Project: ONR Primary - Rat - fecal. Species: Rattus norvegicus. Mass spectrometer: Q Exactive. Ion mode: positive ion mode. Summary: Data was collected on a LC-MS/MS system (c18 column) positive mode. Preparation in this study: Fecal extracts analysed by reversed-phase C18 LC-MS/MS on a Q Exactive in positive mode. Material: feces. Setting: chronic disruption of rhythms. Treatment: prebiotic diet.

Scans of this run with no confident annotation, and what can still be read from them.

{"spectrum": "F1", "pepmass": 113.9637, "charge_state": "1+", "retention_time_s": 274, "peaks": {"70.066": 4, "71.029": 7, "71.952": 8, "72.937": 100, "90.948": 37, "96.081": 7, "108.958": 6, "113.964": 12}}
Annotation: Reads as iron adduct ion (FeC2H4NO+).

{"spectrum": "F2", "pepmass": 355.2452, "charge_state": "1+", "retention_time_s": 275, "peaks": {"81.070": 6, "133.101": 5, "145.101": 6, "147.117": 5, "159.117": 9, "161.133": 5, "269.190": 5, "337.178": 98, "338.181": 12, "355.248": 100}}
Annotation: Fragments with one fitting formula: 161.133 C12H17+, 159.117 C12H15+, 147.117 C11H15+, 145.101 C11H13+, 133.101 C10H13+, 81.070 C6H9+.

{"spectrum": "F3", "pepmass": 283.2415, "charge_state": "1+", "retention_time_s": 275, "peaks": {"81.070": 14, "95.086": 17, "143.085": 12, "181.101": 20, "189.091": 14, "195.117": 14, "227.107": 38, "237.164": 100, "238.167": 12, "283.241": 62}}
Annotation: Tentative composition C21H31+. The call may need more than this one scan. Much of the strong signal is not assigned to this ion.

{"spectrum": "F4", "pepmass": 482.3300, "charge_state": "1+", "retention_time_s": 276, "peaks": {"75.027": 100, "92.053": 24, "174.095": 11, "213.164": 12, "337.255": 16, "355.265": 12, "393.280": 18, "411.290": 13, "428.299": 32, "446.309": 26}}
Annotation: Tentatively CSCCNC(=O)CCC(C)C1CCC2C3C(O)C(O)C4CC(O)CCC4(C)C3CCC12C (C27H47NO4S, [M+H]+). Likely class: Steroids and steroid derivatives.
Assigned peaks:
75.027 = C3H7S+
92.053 = C3H10NS+
174.095 = C8H16NOS+
213.164 = C16H21+
355.265 = C24H35O2+
428.299 = C27H42NOS+ loss of 3 H2O
446.309 = C27H44NO2S+ loss of 2 H2O
Possible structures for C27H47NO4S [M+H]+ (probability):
54% CSCCNC(=O)CCC(C)C1CCC2C3C(O)C(O)C4CC(O)CCC4(C)C3CCC12C
17% CSCCNC(=O)CCC(C)C1CCC2C3C(O)CC4CC(O)CCC4(C)C3CC(O)C12C
29% not listed

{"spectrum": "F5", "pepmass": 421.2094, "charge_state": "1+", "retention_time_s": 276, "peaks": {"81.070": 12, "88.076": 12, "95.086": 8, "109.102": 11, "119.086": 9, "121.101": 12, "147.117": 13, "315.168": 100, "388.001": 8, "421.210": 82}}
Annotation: Tentative composition C23H30N2NaO4+.
Assigned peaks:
81.070 = C6H9+
88.076 = C4H10NO+
95.086 = C7H11+
109.102 = C8H13+
119.086 = C9H11+
121.101 = C9H13+
147.117 = C11H15+
315.168 = C16H24N2NaO3+
421.210 = precursor

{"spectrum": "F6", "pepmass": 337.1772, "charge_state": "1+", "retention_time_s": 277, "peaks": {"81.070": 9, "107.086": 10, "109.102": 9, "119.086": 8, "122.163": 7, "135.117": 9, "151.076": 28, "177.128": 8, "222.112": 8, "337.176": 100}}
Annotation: Tentative composition C20H26NaO3+. This scan alone may not settle the call.
Assigned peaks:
81.070 = C6H9+
107.086 = C8H11+
109.102 = C8H13+
119.086 = C9H11+
135.117 = C10H15+
151.076 = C9H11O2+
177.128 = C12H17O+
337.176 = precursor

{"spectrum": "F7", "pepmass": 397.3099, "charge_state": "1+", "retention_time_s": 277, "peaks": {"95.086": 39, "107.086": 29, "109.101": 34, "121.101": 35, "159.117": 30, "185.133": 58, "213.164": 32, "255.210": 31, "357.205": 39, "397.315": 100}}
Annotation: Fragments with one fitting formula: 159.117 C12H15+, 121.101 C9H13+, 109.101 C8H13+, 107.086 C8H11+, 95.086 C7H11+.

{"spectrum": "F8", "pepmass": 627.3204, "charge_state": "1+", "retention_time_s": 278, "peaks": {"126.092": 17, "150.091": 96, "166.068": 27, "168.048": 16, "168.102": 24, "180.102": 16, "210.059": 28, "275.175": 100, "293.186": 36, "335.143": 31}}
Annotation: Tentative composition C33H47N4O6S+.
Assigned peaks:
126.092 = C7H12NO+
150.091 = C9H12NO+
166.068 = C9H12NS+
168.048 = C8H10NOS+
168.102 = C9H14NO2+
180.102 = C10H14NO2+
210.059 = C10H12NO2S+
275.175 = C16H23N2O2+
293.186 = C16H25N2O3+

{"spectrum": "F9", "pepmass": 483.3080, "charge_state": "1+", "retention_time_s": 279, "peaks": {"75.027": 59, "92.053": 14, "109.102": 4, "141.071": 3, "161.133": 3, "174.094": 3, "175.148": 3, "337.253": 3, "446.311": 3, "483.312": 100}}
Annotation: Fragments with one fitting formula: 161.133 C12H17+, 141.071 C11H9+, 109.102 C8H13+.

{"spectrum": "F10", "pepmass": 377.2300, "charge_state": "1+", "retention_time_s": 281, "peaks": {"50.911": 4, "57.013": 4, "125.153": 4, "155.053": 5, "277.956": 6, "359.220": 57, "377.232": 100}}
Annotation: Tentative composition C20H34NaO5+.
Assigned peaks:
359.220 = C20H32NaO4+ loss of H2O
377.232 = precursor

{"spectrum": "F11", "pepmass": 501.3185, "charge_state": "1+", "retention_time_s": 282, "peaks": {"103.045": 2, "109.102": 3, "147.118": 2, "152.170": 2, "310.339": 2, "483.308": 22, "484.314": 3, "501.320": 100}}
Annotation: Tentative composition C28H46NaO6+.
Assigned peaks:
109.102 = C8H13+
147.118 = C11H15+
483.308 = C28H44NaO5+ loss of H2O
501.320 = precursor
Possible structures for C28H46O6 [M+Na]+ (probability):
26% CC(C)C(C)CC(O)C(C)(O)C1CCC2(O)C3=CC(=O)C4CC(O)C(O)CC4(C)C3CCC12C
10% CC1C(=O)C2CC(O)C(O)CC2(C)C2CCC3(C)C(=C12)CCC3C(C)(O)C(O)CCC(C)(C)O
4% CC(C)C(C)CC(O)C(C)C1CCC2(O)C3=CC(=O)C4(O)CC(O)C(O)CC4(C)C3CCC12C
60% not listed

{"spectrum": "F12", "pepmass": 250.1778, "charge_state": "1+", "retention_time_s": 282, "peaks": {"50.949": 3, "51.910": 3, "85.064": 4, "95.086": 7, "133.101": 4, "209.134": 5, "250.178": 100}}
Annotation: C13H25NNaO2+; most likely C13H25NO2 as [M+Na]+. No structure assigned. This ion alone may not settle the call.
Assigned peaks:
85.064 = C5H9O+
95.086 = C7H11+
133.101 = C10H13+
250.178 = precursor

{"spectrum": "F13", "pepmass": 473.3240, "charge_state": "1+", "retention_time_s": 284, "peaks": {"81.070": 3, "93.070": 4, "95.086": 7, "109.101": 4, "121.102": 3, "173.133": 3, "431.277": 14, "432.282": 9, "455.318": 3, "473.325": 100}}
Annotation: Tentative composition C27H46NaO5+.
Assigned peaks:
81.070 = C6H9+
93.070 = C7H9+
95.086 = C7H11+
109.101 = C8H13+
121.102 = C9H13+
173.133 = C13H17+
431.277 = C24H40NaO5+ loss of C3H6
473.325 = precursor
Possible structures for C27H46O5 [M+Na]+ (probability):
30% CC(C)OC(=O)CCC(C)C1CCC2C3C(O)C(O)C4CC(O)CCC4(C)C3CCC12C
4% CCCOC(=O)CCC(C)C1CCC2C3C(O)CC4CC(O)CCC4(C)C3CC(O)C12C
3% CC(C)OC1CC2CC(O)CCC2(C)C2CC(O)C3(C)C(C(C)CCC(=O)O)CCC3C12
3% CC(C)OC(=O)CCC(C)C1CCC2C3C(O)CC4CC(O)CCC4(C)C3CC(O)C12C
60% not listed

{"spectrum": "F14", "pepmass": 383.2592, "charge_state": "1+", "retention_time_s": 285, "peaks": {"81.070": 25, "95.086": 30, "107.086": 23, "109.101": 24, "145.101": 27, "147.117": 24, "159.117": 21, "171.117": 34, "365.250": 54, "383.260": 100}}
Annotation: Composition C25H35O3+; not identified further.
Assigned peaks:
81.070 = C6H9+
95.086 = C7H11+
107.086 = C8H11+
109.101 = C8H13+
145.101 = C11H13+
147.117 = C11H15+
159.117 = C12H15+
171.117 = C13H15+
383.260 = precursor

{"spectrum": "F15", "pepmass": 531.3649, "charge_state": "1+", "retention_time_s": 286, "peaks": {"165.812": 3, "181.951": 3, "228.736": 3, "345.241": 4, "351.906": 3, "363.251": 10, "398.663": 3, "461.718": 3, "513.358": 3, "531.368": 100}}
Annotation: Tentative composition C30H52NaO6+.
